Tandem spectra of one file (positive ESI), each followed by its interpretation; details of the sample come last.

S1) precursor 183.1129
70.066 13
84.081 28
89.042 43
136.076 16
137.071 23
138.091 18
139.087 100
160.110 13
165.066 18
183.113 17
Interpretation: Tentative composition C9H15N2O2+. Confidence 0.69. Elutes at 0.6 min.
Fragment ions: 70.066 = C4H8N+; 84.081 = C5H10N+ (C4H5NO2 lost); 136.076 = C8H10NO+ (CH5NO lost); 137.071 = C7H9N2O+ (C2H6O lost); 138.091 = C8H12NO+ (CH3NO lost); 139.087 = C7H11N2O+ (C2H4O lost); 183.113 = precursor

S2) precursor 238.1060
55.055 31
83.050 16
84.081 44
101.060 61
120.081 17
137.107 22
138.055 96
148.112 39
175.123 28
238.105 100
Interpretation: Fragments with one fitting formula: 148.112 C10H14N+, 138.055 C7H8NO2+, 120.081 C8H10N+, 101.060 C5H9O2+, 84.081 C5H10N+, 83.050 C5H7O+. Often a marker: 120.081 (phenylalanine immonium), 84.081 (lysine or pipecolate immonium); isomers are possible. Elutes at 0.6 min.

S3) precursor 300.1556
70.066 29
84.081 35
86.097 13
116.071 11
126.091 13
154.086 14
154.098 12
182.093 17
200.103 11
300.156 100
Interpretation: Tentative composition C13H22N3O5+. This ion alone may not settle the call. Confidence 0.85. Elutes at 0.6 min.
Fragment ions: 70.066 = C4H8N+; 84.081 = C5H10N+; 86.097 = C5H12N+; 116.071 = C5H10NO2+; 126.091 = C7H12NO+; 154.086 = C8H12NO2+; 154.098 = C7H12N3O+; 182.093 = C8H12N3O2+; 200.103 = C8H14N3O3+; 300.156 = precursor

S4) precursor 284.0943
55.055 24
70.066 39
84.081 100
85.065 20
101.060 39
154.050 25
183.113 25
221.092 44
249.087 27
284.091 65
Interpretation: Fragments with one fitting formula: 101.060 C5H9O2+, 85.065 C5H9O+, 84.081 C5H10N+, 70.066 C4H8N+. Often a marker: 84.081 (lysine or pipecolate immonium), 70.066 (proline immonium); isomers are possible. Elutes at 0.7 min.

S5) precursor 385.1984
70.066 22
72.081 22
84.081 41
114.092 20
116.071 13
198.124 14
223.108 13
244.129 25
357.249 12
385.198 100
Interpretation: Fragments with one fitting formula: 116.071 C5H10NO2+, 114.092 C6H12NO+, 84.081 C5H10N+, 72.081 C4H10N+, 70.066 C4H8N+. Often a marker: 84.081 (lysine or pipecolate immonium), 70.066 (proline immonium); isomers are possible. Elutes at 0.7 min.

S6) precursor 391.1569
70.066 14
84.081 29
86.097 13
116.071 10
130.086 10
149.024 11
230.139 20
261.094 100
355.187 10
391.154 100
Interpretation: Fragments with one fitting formula: 116.071 C5H10NO2+, 86.097 C5H12N+, 84.081 C5H10N+, 70.066 C4H8N+. Often a marker: 84.081 (lysine or pipecolate immonium); isomers are possible. Elutes at 0.7 min.

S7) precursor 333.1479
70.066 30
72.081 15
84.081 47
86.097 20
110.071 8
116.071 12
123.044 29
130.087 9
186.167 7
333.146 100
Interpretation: Fragments with one fitting formula: 130.087 C6H12NO2+, 116.071 C5H10NO2+, 110.071 C5H8N3+, 86.097 C5H12N+, 84.081 C5H10N+, 72.081 C4H10N+, 70.066 C4H8N+. Often a marker: 110.071 (histidine immonium), 86.097 (leucine or isoleucine immonium), 84.081 (lysine or pipecolate immonium); isomers are possible. Elutes at 0.8 min.

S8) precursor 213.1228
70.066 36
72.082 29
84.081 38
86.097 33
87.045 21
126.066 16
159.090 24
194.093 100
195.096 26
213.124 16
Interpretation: Tentative composition C10H17N2O3+. Confidence 0.53. Elutes at 0.8 min.
Fragment ions: 70.066 = C4H8N+; 72.082 = C4H10N+; 84.081 = C5H10N+; 86.097 = C5H12N+; 87.045 = C4H7O2+; 213.124 = precursor

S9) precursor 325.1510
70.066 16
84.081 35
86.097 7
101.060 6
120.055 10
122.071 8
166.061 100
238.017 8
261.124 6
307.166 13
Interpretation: Fragments with one fitting formula: 122.071 C6H8N3+, 120.055 C6H6N3+, 101.060 C5H9O2+, 86.097 C5H12N+, 84.081 C5H10N+, 70.066 C4H8N+. Often a marker: 84.081 (lysine or pipecolate immonium), 70.066 (proline immonium); isomers are possible. Elutes at 0.8 min.

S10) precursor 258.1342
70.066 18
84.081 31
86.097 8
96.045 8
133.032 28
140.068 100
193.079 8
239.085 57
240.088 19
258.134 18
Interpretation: Fragments with one fitting formula: 96.045 C5H6NO+, 86.097 C5H12N+, 84.081 C5H10N+, 70.066 C4H8N+. Often a marker: 84.081 (lysine or pipecolate immonium), 70.066 (proline immonium); isomers are possible. Elutes at 0.9 min.

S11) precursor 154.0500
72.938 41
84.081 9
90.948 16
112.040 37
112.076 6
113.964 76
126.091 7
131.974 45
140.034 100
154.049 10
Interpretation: Likely formula C7H7NO3 ([M+H]+, ion C7H8NO3+). Some main peaks are unassigned, so the spectrum may be mixed. Elutes at 0.9 min.

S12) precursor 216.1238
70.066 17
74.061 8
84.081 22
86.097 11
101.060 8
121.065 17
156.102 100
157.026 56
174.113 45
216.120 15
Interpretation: Likely formula C10H17NO4 ([M+H]+, ion C10H18NO4+). Confidence 0.82. Elutes at 1.1 min.
Fragment ions: 70.066 = C4H8N+; 74.061 = C3H8NO+; 84.081 = C5H10N+; 86.097 = C5H12N+; 101.060 = C5H9O2+; 121.065 = C8H9O+ (C2H9NO3 lost); 156.102 = C8H14NO2+ (C2H4O2 lost); 174.113 = C8H16NO3+ (C2H2O lost)

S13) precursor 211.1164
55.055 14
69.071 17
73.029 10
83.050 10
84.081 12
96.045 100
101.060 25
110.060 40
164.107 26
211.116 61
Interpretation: Fragments with one fitting formula: 84.081 C5H10N+, 83.050 C5H7O+, 69.071 C5H9+. Elutes at 1.4 min.

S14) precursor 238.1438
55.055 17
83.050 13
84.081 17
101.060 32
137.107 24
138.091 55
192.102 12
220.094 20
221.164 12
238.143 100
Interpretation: Tentative composition C13H20NO3+. Confidence 0.73. Elutes at 1.4 min.
Fragment ions: 55.055 = C4H7+; 83.050 = C5H7O+; 84.081 = C5H10N+; 101.060 = C5H9O2+; 138.091 = C8H12NO+; 192.102 = C11H14NO2+ (C2H6O lost); 238.143 = precursor
Structure candidates for C13H19NO3 [M+H]+, most likely first: 5-hydroxy-N-[2-(4-hydroxyphenyl)ethyl]pentanamide, O=C(CCCCO)NCCc1ccc(O)cc1: 46%; other: 54%

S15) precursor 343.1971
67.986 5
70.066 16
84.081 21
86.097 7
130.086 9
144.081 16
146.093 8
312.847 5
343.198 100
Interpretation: Tentative composition C15H27N4O5+. The call may need more than this one scan. Confidence 0.62. Elutes at 1.5 min.
Fragment ions: 70.066 = C4H8N+; 84.081 = C5H10N+; 86.097 = C5H12N+; 130.086 = C6H12NO2+; 144.081 = C10H10N+; 146.093 = C5H12N3O2+; 343.198 = precursor

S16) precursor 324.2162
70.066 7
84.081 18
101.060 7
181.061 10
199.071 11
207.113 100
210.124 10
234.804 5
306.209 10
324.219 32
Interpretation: Fragments with one fitting formula: 101.060 C5H9O2+, 84.081 C5H10N+, 70.066 C4H8N+. Often a marker: 84.081 (lysine or pipecolate immonium); isomers are possible. Elutes at 1.6 min.

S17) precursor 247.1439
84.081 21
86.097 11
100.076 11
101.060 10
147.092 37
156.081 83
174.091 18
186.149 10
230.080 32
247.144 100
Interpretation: Tentative composition C14H19N2O2+. Confidence 0.76. Elutes at 1.6 min.
Fragment ions: 84.081 = C5H10N+; 86.097 = C5H12N+; 100.076 = C5H10NO+; 101.060 = C5H9O2+; 147.092 = C9H11N2+; 156.081 = C11H10N+ (C3H9NO2 lost); 174.091 = C11H12NO+ (C3H7NO lost); 247.144 = precursor

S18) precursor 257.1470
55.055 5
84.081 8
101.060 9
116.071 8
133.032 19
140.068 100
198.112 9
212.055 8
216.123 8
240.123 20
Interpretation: Tentative composition C10H22N2NaO4+. This scan alone may not settle the call. Confidence 0.87. Elutes at 1.8 min.
Fragment ions: 55.055 = C4H7+; 84.081 = C5H10N+; 101.060 = C5H9O2+; 116.071 = C5H10NO2+; 140.068 = C5H11NNaO2+; 198.112 = C10H16NO3+ (H6NNaO lost); 216.123 = C10H18NO4+ (H4NNa lost)

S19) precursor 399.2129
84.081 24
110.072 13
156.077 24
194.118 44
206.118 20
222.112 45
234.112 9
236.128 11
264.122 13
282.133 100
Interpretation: Tentative composition C19H31N2O7+. Confidence 0.51. Elutes at 1.9 min.
Fragment ions: 84.081 = C5H10N+; 194.118 = C11H16NO2+; 206.118 = C12H16NO2+; 222.112 = C12H16NO3+; 234.112 = C13H16NO3+; 236.128 = C13H18NO3+; 264.122 = C14H18NO4+; 282.133 = C14H20NO5+

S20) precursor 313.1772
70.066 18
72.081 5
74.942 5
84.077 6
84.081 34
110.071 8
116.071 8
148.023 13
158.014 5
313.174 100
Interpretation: Fragments with one fitting formula: 116.071 C5H10NO2+, 110.071 C5H8N3+, 84.081 C5H10N+, 72.081 C4H10N+, 70.066 C4H8N+. Often a marker: 110.071 (histidine immonium), 84.081 (lysine or pipecolate immonium), 70.066 (proline immonium); isomers are possible. Elutes at 2.0 min.

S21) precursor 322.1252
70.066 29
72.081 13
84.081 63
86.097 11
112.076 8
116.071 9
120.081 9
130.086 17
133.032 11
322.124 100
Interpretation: Fragments with one fitting formula: 130.086 C6H12NO2+, 120.081 C8H10N+, 116.071 C5H10NO2+, 86.097 C5H12N+, 84.081 C5H10N+, 72.081 C4H10N+, 70.066 C4H8N+. Often a marker: 120.081 (phenylalanine immonium), 86.097 (leucine or isoleucine immonium), 84.081 (lysine or pipecolate immonium); isomers are possible. Elutes at 2.1 min.

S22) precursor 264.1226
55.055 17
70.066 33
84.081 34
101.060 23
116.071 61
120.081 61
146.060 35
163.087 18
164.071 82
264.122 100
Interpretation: Formula candidates: C14H18NO4+ (67% of fragment height). If C14H18NO4+: peaks explained: 164.071 C9H10NO2+, 146.060 C9H8NO+, 120.081 C8H10N+, 116.071 C5H10NO2+, 101.060 C5H9O2+, 84.081 C5H10N+, 70.066 C4H8N+, 55.055 C4H7+. Elutes at 2.2 min.

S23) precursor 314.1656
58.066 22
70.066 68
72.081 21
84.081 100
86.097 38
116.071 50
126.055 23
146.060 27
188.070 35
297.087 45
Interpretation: Fragments with one fitting formula: 86.097 C5H12N+, 84.081 C5H10N+, 72.081 C4H10N+, 70.066 C4H8N+, 58.066 C3H8N+. Often a marker: 86.097 (leucine or isoleucine immonium), 84.081 (lysine or pipecolate immonium), 70.066 (proline immonium); isomers are possible. Elutes at 2.2 min.

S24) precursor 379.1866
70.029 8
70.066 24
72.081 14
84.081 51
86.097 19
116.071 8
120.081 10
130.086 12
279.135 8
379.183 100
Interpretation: Formula candidates: C19H27N2O6+ (92% of fragment height). Fragments with one fitting formula: 130.086 C6H12NO2+, 120.081 C8H10N+, 116.071 C5H10NO2+, 86.097 C5H12N+, 84.081 C5H10N+, 72.081 C4H10N+, 70.066 C4H8N+, 70.029 C3H4NO+. Often a marker: 120.081 (phenylalanine immonium), 86.097 (leucine or isoleucine immonium), 84.081 (lysine or pipecolate immonium); isomers are possible. Elutes at 2.3 min.

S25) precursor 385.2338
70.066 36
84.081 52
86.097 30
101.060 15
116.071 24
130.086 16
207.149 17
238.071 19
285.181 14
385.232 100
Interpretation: Formula candidates: C19H33N2O6+ (76% of fragment height). Fragments with one fitting formula: 116.071 C5H10NO2+, 101.060 C5H9O2+, 86.097 C5H12N+, 84.081 C5H10N+, 70.066 C4H8N+. Often a marker: 86.097 (leucine or isoleucine immonium), 84.081 (lysine or pipecolate immonium), 70.066 (proline immonium); isomers are possible. Elutes at 2.5 min.

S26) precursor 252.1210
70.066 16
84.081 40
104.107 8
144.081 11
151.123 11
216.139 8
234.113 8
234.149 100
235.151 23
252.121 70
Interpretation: Fragments with one fitting formula: 104.107 C5H14NO+, 84.081 C5H10N+, 70.066 C4H8N+. Often a marker: 84.081 (lysine or pipecolate immonium), 70.066 (proline immonium); isomers are possible. Elutes at 2.5 min.

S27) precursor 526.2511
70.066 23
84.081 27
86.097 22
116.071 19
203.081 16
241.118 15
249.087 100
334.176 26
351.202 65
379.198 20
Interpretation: Fragments with one fitting formula: 116.071 C5H10NO2+, 86.097 C5H12N+, 84.081 C5H10N+, 70.066 C4H8N+. Often a marker: 86.097 (leucine or isoleucine immonium), 84.081 (lysine or pipecolate immonium), 70.066 (proline immonium); isomers are possible. Elutes at 2.5 min.

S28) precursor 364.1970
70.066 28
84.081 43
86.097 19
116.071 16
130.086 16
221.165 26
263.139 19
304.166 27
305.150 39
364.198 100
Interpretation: Fragments with one fitting formula: 130.086 C6H12NO2+, 116.071 C5H10NO2+, 86.097 C5H12N+, 84.081 C5H10N+, 70.066 C4H8N+. Often a marker: 86.097 (leucine or isoleucine immonium), 84.081 (lysine or pipecolate immonium), 70.066 (proline immonium); isomers are possible. Elutes at 2.6 min.

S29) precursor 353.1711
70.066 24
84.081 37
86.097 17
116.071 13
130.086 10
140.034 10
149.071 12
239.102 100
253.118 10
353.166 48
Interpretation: Tentative composition C17H25N2O6+. Confidence 0.63. Elutes at 2.6 min.
Fragment ions: 70.066 = C4H8N+; 84.081 = C5H10N+; 86.097 = C5H12N+; 116.071 = C5H10NO2+; 130.086 = C6H12NO2+; 140.034 = C6H6NO3+; 149.071 = C8H9N2O+; 239.102 = C11H15N2O4+; 253.118 = C12H17N2O4+

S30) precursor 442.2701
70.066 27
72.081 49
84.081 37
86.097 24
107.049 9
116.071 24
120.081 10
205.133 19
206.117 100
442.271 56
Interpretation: Likely formula C25H35N3O4 ([M+H]+, ion C25H36N3O4+). Class: Phenols. Confidence 0.83. Elutes at 2.8 min.
Fragment ions: 70.066 = C4H8N+; 72.081 = C4H10N+; 84.081 = C5H10N+; 86.097 = C5H12N+; 107.049 = C7H7O+; 116.071 = C5H10NO2+; 120.081 = C8H10N+; 205.133 = C12H17N2O+; 206.117 = C12H16NO2+; 442.271 = precursor
Structure candidates for C25H35N3O4 [M+H]+, most likely first: NCCCCN(CCCNC(=O)CCc1ccc(O)cc1)C(=O)CCc1ccc(O)cc1 (in silico): 9%; O=C(CCc1ccc(O)cc1)NCCCCNCCCNC(=O)CCc1ccc(O)cc1 (in silico): 5%; other: 86%

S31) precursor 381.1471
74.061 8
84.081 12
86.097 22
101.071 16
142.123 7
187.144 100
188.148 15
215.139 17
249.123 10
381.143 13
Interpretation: Formula candidates: C18H25N2O5S+ (90% of fragment height). If right, neutral C18H24N2O5S, [M+H]+. If C18H25N2O5S+: fragments: 249.123 C13H17N2O3+, 215.139 C10H19N2O3+, 187.144 C9H19N2O2+, 142.123 C8H16NO+, 101.071 C4H9N2O+, 86.097 C5H12N+, 84.081 C5H10N+, 74.061 C3H8NO+. Elutes at 2.8 min.

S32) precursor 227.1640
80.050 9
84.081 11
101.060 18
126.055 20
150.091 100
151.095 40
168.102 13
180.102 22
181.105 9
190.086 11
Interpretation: Fragments with one fitting formula: 101.060 C5H9O2+. Elutes at 2.9 min.

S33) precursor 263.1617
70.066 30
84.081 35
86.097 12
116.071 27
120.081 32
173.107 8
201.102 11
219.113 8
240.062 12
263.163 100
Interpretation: Fragments with one fitting formula: 116.071 C5H10NO2+, 86.097 C5H12N+, 84.081 C5H10N+, 70.066 C4H8N+. Often a marker: 86.097 (leucine or isoleucine immonium), 84.081 (lysine or pipecolate immonium), 70.066 (proline immonium); isomers are possible. Elutes at 3.0 min.

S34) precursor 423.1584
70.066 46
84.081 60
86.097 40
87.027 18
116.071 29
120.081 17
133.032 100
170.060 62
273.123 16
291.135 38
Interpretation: Formula candidates: C20H27N2O6S+ (80% of fragment height). Fragments with one fitting formula: 120.081 C8H10N+, 116.071 C5H10NO2+, 86.097 C5H12N+, 84.081 C5H10N+. Often a marker: 120.081 (phenylalanine immonium), 86.097 (leucine or isoleucine immonium), 84.081 (lysine or pipecolate immonium); isomers are possible. Elutes at 3.0 min.

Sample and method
Organism or sample type: Rattus norvegicus
MS platform: Q Exactive
This injection: material: feces; method: C18 reverse phase, positive mode, Q Exactive; extract: methanol-water methanol-water (1:1); latitude and longitude as deposited: 42.06 N, 87.67 W; treatment: control diet; time: time point 1; strain: Sprague Dawley
Dataset: ONR Primary - Stool and Plasma
Keywords: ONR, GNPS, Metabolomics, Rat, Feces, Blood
